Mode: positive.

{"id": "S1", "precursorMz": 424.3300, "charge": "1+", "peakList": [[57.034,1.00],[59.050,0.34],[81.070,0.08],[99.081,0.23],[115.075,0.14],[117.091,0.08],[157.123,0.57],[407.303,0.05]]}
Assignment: [M+NH4]+ of C21H42O7; best candidate, uncertain: C=CCOCC(C)OCC(C)OCC(C)OCC(C)OCC(C)OCC(C)O. Retention 4.5 min.
Possible structures for C21H42O7 [M+NH4]+ (probability): C=CCOCC(C)OCC(C)OCC(C)OCC(C)OCC(C)OCC(C)O (0.61); C=CCOC(C)COC(C)COC(C)COC(C)COC(C)COC(C)CO (in silico) (0.03); other (0.36)
Peak formulas, by exact mass: 407.303 = C21H43O7+; 157.123 = C9H17O2+; 117.091 = C6H13O2+; 115.075 = C6H11O2+; 99.081 = C6H11O+; 81.070 = C6H9+; 59.050 = C3H7O+; 57.034 = C3H5O+

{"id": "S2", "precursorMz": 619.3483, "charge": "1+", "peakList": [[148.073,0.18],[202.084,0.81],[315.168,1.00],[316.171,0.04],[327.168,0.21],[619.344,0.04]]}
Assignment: Likely Stercobilinogen, CCC1C(=O)NC(Cc2[nH]c(Cc3[nH]c(CC4NC(=O)C(C)C4CC)c(C)c3CCC(=O)O)c(CCC(=O)O)c2C)C1C (C33H48N4O6, [M+Na]+). Retention 4.5 min.
Possible structures for C33H48N4O6 [M+Na]+ (probability): Stercobilinogen, CCC1C(=O)NC(Cc2[nH]c(Cc3[nH]c(CC4NC(=O)C(C)C4CC)c(C)c3CCC(=O)O)c(CCC(=O)O)c2C)C1C (0.77); other (0.23)
Peak formulas, by exact mass: 619.344 = C33H48N4NaO6+ (precursor); 202.084 = C10H13NNaO2+; 148.073 = C7H11NNaO+

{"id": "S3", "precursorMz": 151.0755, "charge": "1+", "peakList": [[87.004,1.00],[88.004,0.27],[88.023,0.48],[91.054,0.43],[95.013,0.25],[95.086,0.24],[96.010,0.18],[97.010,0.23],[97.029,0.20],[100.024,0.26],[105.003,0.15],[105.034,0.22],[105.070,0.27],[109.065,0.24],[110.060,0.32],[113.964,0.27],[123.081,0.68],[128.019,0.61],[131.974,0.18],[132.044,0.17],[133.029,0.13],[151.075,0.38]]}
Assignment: The ion is C9H11O2+. Possibly formed in the source. Retention 4.6 min.

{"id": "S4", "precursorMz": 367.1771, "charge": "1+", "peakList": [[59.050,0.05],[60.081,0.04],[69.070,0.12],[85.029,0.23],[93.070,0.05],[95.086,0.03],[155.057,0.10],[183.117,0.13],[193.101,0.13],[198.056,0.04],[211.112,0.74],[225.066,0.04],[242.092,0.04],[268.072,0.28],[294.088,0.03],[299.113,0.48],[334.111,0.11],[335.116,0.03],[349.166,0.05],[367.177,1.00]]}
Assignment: Small ions: 93.070 C7H9+, 85.029 C4H5O2+, 69.070 C5H9+, 59.050 C3H7O+. Candidate ion formulas, none certain: C20H23N4O3+ (score 0.45, explains 90%). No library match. Retention 4.6 min.

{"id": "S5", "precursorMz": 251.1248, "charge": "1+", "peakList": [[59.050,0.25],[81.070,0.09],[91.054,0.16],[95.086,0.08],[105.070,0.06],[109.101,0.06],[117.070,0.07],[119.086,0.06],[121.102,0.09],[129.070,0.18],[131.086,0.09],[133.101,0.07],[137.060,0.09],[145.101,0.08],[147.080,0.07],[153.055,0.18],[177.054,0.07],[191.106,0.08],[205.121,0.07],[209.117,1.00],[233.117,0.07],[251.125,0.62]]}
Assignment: Best ion formula, uncertain: C12H20NaO4+. This ion alone may not settle the call. Retention 4.5 min.
Peak formulas, by exact mass: 251.125 = C12H20NaO4+ (precursor); 209.117 = C12H17O3+; 205.121 = C11H18NaO2+; 153.055 = C8H9O3+; 147.080 = C10H11O+; 145.101 = C11H13+; 137.060 = C8H9O2+; 133.101 = C10H13+; 131.086 = C10H11+; 129.070 = C10H9+; 121.102 = C9H13+; 119.086 = C9H11+; 117.070 = C9H9+; 109.101 = C8H13+; 105.070 = C8H9+; 95.086 = C7H11+; 91.054 = C7H7+; 81.070 = C6H9+; 59.050 = C3H7O+

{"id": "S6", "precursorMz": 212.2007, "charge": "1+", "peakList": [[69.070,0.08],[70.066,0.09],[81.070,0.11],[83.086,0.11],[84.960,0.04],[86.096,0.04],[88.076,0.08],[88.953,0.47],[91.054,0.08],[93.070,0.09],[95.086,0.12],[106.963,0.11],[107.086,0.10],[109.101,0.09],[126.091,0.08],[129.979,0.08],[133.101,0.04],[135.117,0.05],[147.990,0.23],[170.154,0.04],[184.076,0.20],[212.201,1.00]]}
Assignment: Small ions: 126.091 C7H12NO+, 109.101 C8H13+, 95.086 C7H11+, 88.076 C4H10NO+, 86.096 C5H12N+, 83.086 C6H11+, 81.070 C6H9+, 70.066 C4H8N+, 69.070 C5H9+. No confident formula. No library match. Retention 4.6 min.

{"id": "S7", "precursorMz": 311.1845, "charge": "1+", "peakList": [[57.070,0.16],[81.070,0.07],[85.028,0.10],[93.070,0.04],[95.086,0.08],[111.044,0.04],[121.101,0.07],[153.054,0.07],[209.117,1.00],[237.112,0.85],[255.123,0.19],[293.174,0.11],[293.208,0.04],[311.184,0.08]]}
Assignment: Ion C17H27O5+, likely [M+H]+ of C17H26O5; structure open. Retention 4.6 min.
Peak formulas, by exact mass: 311.184 = C17H27O5+ (precursor); 293.174 = C17H25O4+; 255.123 = C13H19O5+; 237.112 = C13H17O4+; 209.117 = C12H17O3+; 153.054 = C8H9O3+; 121.101 = C9H13+; 111.044 = C6H7O2+; 95.086 = C7H11+; 93.070 = C7H9+; 85.028 = C4H5O2+; 81.070 = C6H9+; 57.070 = C4H9+

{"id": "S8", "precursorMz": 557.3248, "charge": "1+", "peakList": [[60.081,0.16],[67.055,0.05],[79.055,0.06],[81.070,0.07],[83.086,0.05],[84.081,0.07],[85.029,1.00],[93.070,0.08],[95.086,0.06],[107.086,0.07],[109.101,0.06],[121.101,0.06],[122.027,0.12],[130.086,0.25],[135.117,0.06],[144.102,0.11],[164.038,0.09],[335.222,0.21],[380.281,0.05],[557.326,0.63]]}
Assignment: Small ions: 144.102 C7H14NO2+, 135.117 C10H15+, 121.101 C9H13+, 109.101 C8H13+, 107.086 C8H11+, 95.086 C7H11+, 93.070 C7H9+, 85.029 C4H5O2+, 84.081 C5H10N+, 81.070 C6H9+, 79.055 C6H7+, 60.081 C3H10N+. No confident formula. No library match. Retention 4.6 min.

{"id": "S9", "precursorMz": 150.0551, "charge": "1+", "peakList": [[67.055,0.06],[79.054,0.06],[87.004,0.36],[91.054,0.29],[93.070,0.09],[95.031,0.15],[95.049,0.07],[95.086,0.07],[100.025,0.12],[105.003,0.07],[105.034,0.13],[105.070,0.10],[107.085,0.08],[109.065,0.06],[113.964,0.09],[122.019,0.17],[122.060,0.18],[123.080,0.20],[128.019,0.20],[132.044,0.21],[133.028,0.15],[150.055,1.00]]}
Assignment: The ion is C8H8NO2+. Retention 4.6 min.

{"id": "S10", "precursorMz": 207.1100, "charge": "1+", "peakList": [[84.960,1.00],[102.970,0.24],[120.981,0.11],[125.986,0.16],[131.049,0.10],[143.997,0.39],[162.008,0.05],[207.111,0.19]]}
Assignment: Best ion formula, uncertain: C9H16N2NaO2+. This ion alone may not settle the call. Much of the strong signal is not assigned to this ion. Retention 4.6 min.

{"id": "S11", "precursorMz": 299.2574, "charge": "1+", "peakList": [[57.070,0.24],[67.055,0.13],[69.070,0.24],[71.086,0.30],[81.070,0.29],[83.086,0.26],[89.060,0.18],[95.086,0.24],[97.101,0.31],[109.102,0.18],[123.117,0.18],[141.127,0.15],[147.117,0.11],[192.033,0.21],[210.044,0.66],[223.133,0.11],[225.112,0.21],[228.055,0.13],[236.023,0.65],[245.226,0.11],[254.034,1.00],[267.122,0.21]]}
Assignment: Ion C18H35O3+, likely [M+H]+ of C18H34O3; structure open. Much of the strong signal is not assigned to this ion. Retention 4.5 min.

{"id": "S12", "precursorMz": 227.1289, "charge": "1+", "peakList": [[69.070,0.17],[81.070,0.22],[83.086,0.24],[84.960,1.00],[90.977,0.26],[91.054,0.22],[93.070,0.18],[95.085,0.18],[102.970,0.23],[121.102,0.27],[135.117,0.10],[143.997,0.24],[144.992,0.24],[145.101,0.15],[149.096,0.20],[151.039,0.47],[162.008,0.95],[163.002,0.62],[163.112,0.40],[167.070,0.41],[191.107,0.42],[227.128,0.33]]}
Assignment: Best ion formula, uncertain: C12H19O4+. A better scan would help confirm this. Much of the strong signal is not assigned to this ion. Retention 4.5 min.

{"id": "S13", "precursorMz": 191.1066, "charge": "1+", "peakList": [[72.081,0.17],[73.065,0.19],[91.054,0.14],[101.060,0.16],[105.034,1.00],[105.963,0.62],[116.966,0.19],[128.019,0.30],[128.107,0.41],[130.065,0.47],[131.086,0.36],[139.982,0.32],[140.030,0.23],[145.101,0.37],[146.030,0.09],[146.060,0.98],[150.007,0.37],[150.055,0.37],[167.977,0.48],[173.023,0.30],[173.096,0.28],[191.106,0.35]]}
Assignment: The ion is C12H15O2+. A better scan would help confirm this. Much of the strong signal is not assigned to this ion. Retention 4.6 min.

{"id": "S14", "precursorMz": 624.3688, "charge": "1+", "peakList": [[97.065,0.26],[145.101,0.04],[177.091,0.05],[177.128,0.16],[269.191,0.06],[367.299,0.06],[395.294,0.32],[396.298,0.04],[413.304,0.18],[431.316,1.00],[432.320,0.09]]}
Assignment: Small ions: 97.065 C6H9O+. Candidate ion formulas, none certain: C28H54N3O12+ (score 0.08, explains 100%). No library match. Retention 4.6 min.

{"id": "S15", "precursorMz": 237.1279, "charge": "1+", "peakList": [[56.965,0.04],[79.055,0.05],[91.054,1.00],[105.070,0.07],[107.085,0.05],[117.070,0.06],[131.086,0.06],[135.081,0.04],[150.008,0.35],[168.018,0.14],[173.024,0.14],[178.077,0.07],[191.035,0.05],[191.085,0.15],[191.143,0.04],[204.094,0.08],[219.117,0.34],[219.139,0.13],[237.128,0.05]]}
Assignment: Ion C17H17O+, likely [M+H]+ of C17H16O; structure open. Retention 4.5 min.
Possible structures for C17H16O [M+H]+ (probability): OCC1CC2c3ccccc3C1c1ccccc12 (0.11); OCC12CCC(c3ccccc31)c1ccccc12 (0.10); other (0.79)
Peak formulas, by exact mass: 237.128 = C17H17O+ (precursor); 219.117 = C17H15+; 191.085 = C15H11+; 135.081 = C9H11O+; 131.086 = C10H11+; 117.070 = C9H9+; 107.085 = C8H11+; 105.070 = C8H9+; 91.054 = C7H7+; 79.055 = C6H7+

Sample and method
Organism: Homo sapiens
Acquired on: Q Exactive
Sample metadata: extract: methanol; method: C18 positive ESI, Q Exactive; clinical group: healthy; material: urine
Title: Amerindians UrbanizationGradient
Accession: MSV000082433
